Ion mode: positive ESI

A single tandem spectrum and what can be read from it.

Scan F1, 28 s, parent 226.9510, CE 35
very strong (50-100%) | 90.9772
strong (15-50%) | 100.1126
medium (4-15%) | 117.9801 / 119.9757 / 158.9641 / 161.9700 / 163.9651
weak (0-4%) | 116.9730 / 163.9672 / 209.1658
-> Likely inorganic or metal-containing ion.
